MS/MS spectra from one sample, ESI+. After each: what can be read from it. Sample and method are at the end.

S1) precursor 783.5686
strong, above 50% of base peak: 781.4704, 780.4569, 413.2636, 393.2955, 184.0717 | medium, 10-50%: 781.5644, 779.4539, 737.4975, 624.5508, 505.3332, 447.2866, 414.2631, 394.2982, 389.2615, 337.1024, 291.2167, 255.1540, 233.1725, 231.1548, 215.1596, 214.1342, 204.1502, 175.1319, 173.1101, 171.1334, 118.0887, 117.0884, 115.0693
Tentative composition C44H81NO8P+. What was isolated is the M+1 isotope of that ion. Observed at 9.7 min.

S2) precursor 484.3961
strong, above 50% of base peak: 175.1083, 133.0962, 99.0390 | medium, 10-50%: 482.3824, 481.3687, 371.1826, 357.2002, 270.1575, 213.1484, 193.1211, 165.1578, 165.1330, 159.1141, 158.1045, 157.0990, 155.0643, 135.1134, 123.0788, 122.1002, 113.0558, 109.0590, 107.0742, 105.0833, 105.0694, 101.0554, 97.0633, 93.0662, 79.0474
Tentative composition C28H54NO5+. This scan alone may not settle the call. Observed at 9.7 min.

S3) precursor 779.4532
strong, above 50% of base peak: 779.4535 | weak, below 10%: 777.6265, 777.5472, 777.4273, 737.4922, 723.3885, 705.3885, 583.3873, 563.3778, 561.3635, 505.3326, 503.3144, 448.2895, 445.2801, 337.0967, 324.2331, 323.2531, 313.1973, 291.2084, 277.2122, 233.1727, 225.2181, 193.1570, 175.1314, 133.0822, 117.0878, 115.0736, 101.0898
Mass differences fit C4H8 to 723.3885. No formula scored well. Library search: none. Observed at 9.7 min.

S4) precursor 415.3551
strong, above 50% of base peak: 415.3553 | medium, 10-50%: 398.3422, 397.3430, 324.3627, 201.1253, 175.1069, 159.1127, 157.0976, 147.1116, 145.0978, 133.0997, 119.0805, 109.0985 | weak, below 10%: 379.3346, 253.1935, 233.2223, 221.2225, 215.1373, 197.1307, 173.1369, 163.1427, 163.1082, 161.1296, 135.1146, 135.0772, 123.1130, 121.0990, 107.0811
The ion is C28H47O2+. Observed at 9.8 min.

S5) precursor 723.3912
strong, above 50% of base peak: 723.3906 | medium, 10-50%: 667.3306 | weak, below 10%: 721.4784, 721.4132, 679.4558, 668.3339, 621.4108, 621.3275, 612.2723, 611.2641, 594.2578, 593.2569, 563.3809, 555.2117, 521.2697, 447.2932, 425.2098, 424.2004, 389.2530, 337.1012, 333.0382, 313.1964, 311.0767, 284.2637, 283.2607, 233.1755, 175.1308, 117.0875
Mass differences fit C4H8 to 667.3306. No formula scored well. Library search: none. Observed at 9.7 min.

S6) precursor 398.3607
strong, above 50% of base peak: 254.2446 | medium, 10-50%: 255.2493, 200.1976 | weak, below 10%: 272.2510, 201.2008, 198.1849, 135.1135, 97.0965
Tentative composition C24H48NO3+. Some main peaks are unassigned, so the spectrum may be mixed. Observed at 9.4 min.

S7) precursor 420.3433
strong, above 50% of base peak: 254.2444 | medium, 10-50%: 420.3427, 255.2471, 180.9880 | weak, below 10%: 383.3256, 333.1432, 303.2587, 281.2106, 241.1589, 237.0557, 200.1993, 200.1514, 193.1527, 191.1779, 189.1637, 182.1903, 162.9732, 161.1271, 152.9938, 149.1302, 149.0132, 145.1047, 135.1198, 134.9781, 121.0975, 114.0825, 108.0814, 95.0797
Tentative composition C24H47NNaO3+. Another ion of the same compound would help confirm this. Observed at 9.4 min.

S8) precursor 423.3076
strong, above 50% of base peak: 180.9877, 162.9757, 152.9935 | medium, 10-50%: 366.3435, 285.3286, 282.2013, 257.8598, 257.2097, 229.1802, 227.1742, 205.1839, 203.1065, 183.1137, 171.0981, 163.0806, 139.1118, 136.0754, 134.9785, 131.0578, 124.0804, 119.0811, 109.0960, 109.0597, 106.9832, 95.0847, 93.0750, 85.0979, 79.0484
Fragments with one fitting formula: 139.1118 C9H15O+, 136.0754 C8H10NO+, 119.0811 C4H11N2O2+, 95.0847 C7H11+. No formula scored well. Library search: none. Observed at 9.4 min.

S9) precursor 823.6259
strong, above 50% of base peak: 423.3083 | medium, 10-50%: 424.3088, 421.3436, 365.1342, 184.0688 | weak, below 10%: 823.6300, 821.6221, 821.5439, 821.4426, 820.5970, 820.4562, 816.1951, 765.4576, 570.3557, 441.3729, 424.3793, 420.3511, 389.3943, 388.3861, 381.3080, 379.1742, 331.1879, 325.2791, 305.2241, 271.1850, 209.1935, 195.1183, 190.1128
Tentative composition C46H88NaO10+. Another ion of the same compound would help confirm this. Estimated probability 0.50. Observed at 9.4 min.
Peak formulas, by exact mass: 823.6300 precursor; 441.3729 C30H49O2+

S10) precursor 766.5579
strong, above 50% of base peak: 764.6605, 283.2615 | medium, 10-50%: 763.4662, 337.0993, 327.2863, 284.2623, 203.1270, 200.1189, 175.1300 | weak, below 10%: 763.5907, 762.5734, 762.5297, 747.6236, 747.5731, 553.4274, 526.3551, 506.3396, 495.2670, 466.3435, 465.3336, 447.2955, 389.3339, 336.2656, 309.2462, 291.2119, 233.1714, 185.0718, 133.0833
Tentative composition C40H81NO10P+. Observed at 9.8 min.

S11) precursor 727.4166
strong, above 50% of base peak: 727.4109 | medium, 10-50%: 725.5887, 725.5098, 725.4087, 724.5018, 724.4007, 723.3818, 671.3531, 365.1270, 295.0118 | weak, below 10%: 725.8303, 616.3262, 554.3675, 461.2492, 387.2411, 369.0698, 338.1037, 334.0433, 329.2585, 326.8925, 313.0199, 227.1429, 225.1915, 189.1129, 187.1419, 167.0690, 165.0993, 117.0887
Mass differences fit C4H8 to 671.3531. No formula scored well. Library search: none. Observed at 9.6 min.

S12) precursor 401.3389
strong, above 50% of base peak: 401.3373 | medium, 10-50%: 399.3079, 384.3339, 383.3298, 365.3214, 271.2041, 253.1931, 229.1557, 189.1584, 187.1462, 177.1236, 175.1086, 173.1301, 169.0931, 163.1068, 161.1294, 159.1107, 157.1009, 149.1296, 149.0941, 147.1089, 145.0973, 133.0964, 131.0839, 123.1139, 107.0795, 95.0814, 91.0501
Mass differences fit H2O to 383.3298. Fragments with one fitting formula: 163.1068 C6H15N2O3+, 157.1009 C12H13+, 133.0964 C5H13N2O2+. No formula scored well. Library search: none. Observed at 9.5 min.

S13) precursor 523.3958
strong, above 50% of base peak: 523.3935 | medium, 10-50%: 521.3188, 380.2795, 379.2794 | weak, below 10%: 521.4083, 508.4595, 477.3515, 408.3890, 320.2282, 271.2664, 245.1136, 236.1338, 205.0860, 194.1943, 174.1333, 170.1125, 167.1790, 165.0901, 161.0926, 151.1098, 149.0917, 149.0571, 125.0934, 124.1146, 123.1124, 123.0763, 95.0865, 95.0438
Fragments with one fitting formula: 167.1790 C12H23+, 149.0917 C5H13N2O3+. No formula scored well. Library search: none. Observed at 9.9 min.

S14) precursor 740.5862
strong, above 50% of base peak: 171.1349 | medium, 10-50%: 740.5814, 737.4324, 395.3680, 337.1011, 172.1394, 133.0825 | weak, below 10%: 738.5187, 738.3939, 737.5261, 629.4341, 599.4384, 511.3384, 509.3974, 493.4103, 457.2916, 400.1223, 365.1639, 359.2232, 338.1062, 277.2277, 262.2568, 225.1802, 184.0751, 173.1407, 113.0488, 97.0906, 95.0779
Tentative composition C39H82NO11+. Some main peaks are unassigned, so the spectrum may be mixed. Observed at 9.9 min.

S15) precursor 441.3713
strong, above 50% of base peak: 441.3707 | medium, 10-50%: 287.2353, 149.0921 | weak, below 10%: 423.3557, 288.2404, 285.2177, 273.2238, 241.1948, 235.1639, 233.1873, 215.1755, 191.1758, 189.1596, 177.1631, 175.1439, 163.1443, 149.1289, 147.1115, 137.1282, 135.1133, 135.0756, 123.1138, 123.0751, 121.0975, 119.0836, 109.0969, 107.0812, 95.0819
The ion is C30H49O2+. This scan alone may not settle the call. Observed at 9.4 min.

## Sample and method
Sample origin: Homo sapiens
Instrument: maXis
Study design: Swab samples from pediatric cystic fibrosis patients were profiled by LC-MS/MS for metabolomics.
Clinical group: pediatric cystic fibrosis
Method: maXis LC-MS/MS
Project: Pediatric CF samples
